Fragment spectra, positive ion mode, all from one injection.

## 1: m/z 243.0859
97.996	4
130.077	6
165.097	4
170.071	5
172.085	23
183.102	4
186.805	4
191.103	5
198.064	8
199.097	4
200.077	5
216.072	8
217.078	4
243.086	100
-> Tentatively lumichrome, Cc1cc2nc3[nH]c(=O)[nH]c(=O)c3nc2cc1C (C12H10N4O2, [M+H]+). Observed at 3.1 min.

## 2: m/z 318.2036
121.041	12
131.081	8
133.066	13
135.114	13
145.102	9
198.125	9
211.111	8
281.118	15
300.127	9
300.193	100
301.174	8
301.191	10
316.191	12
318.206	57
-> Ion formula probably C19H28NO3+. Observed at 3.1 min.
Assigned peaks: 133.066 C9H9O+ | 145.102 C11H13+ | 300.193 C19H26NO2+ (H2O lost) | 318.206 C19H28NO3+ precursor

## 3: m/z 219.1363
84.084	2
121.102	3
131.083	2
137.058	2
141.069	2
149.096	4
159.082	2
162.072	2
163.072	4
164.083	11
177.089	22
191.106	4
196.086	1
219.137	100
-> Ion formula probably C14H19O2+. Observed at 3.1 min.
Assigned peaks: 121.102 C9H13+ (C5H6O2 lost) | 137.058 C8H9O2+ (C6H10 lost) | 141.069 C11H9+ (C3H10O2 lost) | 149.096 C10H13O+ (C4H6O lost) | 177.089 C11H13O2+ (C3H6 lost) | 191.106 C12H15O2+ (C2H4 lost) | 219.137 C14H19O2+ precursor

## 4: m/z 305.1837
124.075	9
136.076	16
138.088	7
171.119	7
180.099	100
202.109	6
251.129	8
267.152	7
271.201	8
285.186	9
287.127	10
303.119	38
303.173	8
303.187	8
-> Ion formula probably C17H25N2O3+. This scan alone may not settle the call. Much of the strong signal is not assigned to this ion. Observed at 3.2 min.

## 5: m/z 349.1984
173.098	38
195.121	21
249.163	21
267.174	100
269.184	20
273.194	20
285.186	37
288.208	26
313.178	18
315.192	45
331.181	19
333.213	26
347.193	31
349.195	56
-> Neutral losses: 2 H2O to 313.178. No confident formula. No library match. Observed at 3.2 min.

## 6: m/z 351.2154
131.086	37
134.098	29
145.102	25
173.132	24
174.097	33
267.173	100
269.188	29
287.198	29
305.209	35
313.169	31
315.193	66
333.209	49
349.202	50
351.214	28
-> Neutral losses: 2 H2O to 315.193, CH2O2 to 305.209, CH2O2 + H2O to 287.198. Fragments with one fitting formula: 145.102 C11H13+, 131.086 C10H11+. No confident formula. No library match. Observed at 3.2 min.

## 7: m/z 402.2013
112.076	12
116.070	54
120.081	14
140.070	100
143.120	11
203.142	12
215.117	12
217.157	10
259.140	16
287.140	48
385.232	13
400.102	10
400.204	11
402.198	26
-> C21H28N3O5+; most likely C21H27N3O5 as [M+H]+. No structure assigned. This scan alone may not settle the call. Observed at 3.2 min.
Assigned peaks: 112.076 C6H10NO+ | 116.070 C5H10NO2+ | 120.081 C8H10N+ | 140.070 C7H10NO2+ | 203.142 C14H19O+ | 215.117 C13H15N2O+ | 217.157 C15H21O+ | 287.140 C16H19N2O3+ | 402.198 C21H28N3O5+ precursor

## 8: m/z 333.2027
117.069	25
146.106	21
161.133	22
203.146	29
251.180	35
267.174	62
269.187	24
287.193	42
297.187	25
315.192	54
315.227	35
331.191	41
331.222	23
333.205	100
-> C20H29O4+; most likely C20H28O4 as [M+H]+. No structure assigned. Observed at 3.2 min.

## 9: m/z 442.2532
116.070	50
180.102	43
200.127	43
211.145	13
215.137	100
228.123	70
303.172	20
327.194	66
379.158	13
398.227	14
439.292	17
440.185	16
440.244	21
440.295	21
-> Tentatively COC(=O)CCC(=O)NC(CC(C)C)C(=O)NC(C(=O)N1CCCC1C(=O)O)C(C)C or a related isomer (C21H35N3O7, [M+H]+). Class: Carboxylic acids and derivatives. Observed at 3.3 min.
Ranked candidates for C21H35N3O7 [M+H]+: COC(=O)CCC(=O)NC(CC(C)C)C(=O)NC(C(=O)N1CCCC1C(=O)O)C(C)C, p=0.11 | CC(C)CC(NC(=O)CCCC(=O)O)C(=O)NC(C(=O)N1CCCC1C(=O)O)C(C)C (in silico), p=0.03 | none of these, p=0.86
Assigned peaks: 116.070 C5H10NO2+ | 180.102 C10H14NO2+ | 200.127 C10H18NO3+ | 211.145 C11H19N2O2+ | 215.137 C10H19N2O3+ | 228.123 C11H18NO4+ | 398.227 C19H32N3O6+ (C2H4O lost)

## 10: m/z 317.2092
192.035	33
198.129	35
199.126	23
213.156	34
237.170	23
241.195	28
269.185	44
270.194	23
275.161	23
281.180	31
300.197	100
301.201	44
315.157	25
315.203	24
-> Ion formula probably C20H29O3+. Much of the strong signal is not assigned to this ion. Observed at 3.3 min.

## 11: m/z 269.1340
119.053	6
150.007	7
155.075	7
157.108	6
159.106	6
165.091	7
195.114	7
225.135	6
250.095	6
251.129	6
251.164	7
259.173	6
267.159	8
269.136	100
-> The ion is C12H22NaO5+. This ion alone may not settle the call. Observed at 3.3 min.

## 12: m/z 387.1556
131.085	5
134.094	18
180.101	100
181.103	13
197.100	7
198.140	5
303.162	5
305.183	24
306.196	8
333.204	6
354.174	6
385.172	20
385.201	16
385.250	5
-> Ion formula probably C20H28KO5+. This ion alone may not settle the call. Observed at 3.3 min.

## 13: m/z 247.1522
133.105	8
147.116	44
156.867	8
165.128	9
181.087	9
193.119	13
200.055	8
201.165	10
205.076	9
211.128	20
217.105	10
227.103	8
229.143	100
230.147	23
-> Ion formula probably C12H23O5+. Observed at 3.3 min.
Assigned peaks: 147.116 C11H15+ | 165.128 C11H17O+ (CH6O4 lost) | 217.105 C10H17O5+ (C2H6 lost) | 229.143 C12H21O4+ (H2O lost)

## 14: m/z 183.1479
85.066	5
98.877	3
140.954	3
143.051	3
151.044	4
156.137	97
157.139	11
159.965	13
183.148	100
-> C10H19N2O+; most likely C10H18N2O as [M+H]+. No structure assigned. This scan alone may not settle the call. Observed at 3.3 min.
Assigned peaks: 156.137 C9H18NO+ (HCN lost) | 183.148 C10H19N2O+ precursor

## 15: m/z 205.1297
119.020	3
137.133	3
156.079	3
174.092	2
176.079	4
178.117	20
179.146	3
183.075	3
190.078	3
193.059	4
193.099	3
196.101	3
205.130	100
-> Ion formula probably C10H18N2NaO+. This scan alone may not settle the call. Observed at 3.3 min.

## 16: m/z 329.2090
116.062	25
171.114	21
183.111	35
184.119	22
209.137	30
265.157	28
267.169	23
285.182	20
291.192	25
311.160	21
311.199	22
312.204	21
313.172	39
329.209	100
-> Ion formula probably C19H30NaO3+. This ion alone may not settle the call. Observed at 3.4 min.

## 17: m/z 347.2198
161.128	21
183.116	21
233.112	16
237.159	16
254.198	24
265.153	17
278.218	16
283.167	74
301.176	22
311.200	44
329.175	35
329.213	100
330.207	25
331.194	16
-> Neutral losses: 2 H2O to 311.200. No confident formula. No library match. Observed at 3.4 min.

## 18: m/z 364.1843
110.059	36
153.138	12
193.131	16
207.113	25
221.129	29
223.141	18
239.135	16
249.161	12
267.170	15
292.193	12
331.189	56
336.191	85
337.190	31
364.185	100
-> The ion is C18H26N3O5+. This scan alone may not settle the call. Observed at 3.4 min.
Assigned peaks: 110.059 C6H8NO+ | 153.138 C9H17N2+ | 193.131 C11H17N2O+ | 207.113 C11H15N2O2+ | 221.129 C12H17N2O2+ | 249.161 C14H21N2O2+ | 267.170 C14H23N2O3+ (C4H3NO2 lost) | 336.191 C17H26N3O4+ (CO lost) | 364.185 C18H26N3O5+ precursor

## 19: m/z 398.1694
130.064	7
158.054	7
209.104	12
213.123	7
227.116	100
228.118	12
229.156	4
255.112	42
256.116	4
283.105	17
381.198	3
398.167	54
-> C21H24N3O5+; most likely C21H23N3O5 as [M+H]+. No structure assigned. Observed at 3.4 min.
Ranked candidates for C21H23N3O5 [M+H]+: O=C(Cc1c[nH]c2ccccc12)C(=O)N1CCCC1C(=O)N1CCCC1C(=O)O (in silico), p=0.21 | none of these, p=0.79
Assigned peaks: 130.064 C9H8N+ | 213.123 C10H17N2O3+ | 227.116 C14H15N2O+ | 255.112 C15H15N2O2+ | 283.105 C16H15N2O3+ | 398.167 C21H24N3O5+ precursor

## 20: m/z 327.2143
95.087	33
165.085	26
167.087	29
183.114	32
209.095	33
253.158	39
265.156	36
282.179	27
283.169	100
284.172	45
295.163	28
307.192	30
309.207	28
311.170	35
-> Fragments with one fitting formula: 95.087 C7H11+. No confident formula. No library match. Observed at 3.5 min.

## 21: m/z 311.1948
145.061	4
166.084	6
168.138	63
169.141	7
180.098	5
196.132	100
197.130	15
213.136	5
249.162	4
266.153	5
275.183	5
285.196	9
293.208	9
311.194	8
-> C16H27N2O4+; most likely C16H26N2O4 as [M+H]+. No structure assigned. This scan alone may not settle the call. Observed at 3.5 min.
Assigned peaks: 145.061 C5H9N2O3+ | 168.138 C10H18NO+ | 196.132 C11H18NO2+ | 197.130 C15H17+ | 311.194 C16H27N2O4+ precursor

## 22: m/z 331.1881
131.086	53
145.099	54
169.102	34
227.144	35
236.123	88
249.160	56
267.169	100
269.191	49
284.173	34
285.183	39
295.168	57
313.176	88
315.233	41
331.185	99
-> Neutral losses: H2O to 313.176, 2 H2O to 295.168, CH2O2 to 285.183. Formula candidates: C15H27N2O6+ (score 0.18, explains 68%). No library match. Observed at 3.5 min.

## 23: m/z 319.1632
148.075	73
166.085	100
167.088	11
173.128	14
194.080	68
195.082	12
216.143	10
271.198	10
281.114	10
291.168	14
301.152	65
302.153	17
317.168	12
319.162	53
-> C17H23N2O4+; most likely C17H22N2O4 as [M+H]+. No structure assigned. Observed at 3.5 min.
Assigned peaks: 148.075 C9H10NO+ | 166.085 C9H12NO2+ | 173.128 C8H17N2O2+ | 194.080 C10H12NO3+ | 291.168 C16H23N2O3+ (CO lost) | 301.152 C17H21N2O3+ (H2O lost) | 319.162 C17H23N2O4+ precursor

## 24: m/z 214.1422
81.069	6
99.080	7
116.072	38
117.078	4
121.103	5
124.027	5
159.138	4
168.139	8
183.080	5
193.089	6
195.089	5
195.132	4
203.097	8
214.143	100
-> C11H20NO3+; most likely C11H19NO3 as [M+H]+. No structure assigned. Observed at 3.5 min.

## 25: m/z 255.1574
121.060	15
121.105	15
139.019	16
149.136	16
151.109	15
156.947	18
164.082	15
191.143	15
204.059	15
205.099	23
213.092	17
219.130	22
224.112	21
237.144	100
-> Neutral losses: CH2O2 + H2O to 191.143. No confident formula. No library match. Observed at 3.5 min.

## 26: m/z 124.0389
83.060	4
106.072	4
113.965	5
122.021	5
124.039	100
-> The ion is C6H6NO2+. This scan alone may not settle the call. Observed at 3.6 min.

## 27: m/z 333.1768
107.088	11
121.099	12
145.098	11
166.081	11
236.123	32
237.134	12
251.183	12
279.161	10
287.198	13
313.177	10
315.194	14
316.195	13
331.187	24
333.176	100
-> Ion formula probably C16H26N2NaO4+. This scan alone may not settle the call. Observed at 3.6 min.
Assigned peaks: 236.123 C11H19NNaO3+ (C5H7NO lost) | 333.176 C16H26N2NaO4+ precursor

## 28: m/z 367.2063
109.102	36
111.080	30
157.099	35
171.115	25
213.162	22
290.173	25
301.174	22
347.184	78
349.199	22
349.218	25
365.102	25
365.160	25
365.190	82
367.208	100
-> Ion formula probably C20H31O6+. This scan alone may not settle the call. Observed at 3.6 min.

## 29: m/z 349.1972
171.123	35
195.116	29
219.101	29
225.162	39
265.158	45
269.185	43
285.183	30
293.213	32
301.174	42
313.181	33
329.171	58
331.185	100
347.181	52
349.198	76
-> Ion formula probably C20H29O5+. Observed at 3.6 min.

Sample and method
Organism or sample type: Mus musculus
Instrument: maXis
Study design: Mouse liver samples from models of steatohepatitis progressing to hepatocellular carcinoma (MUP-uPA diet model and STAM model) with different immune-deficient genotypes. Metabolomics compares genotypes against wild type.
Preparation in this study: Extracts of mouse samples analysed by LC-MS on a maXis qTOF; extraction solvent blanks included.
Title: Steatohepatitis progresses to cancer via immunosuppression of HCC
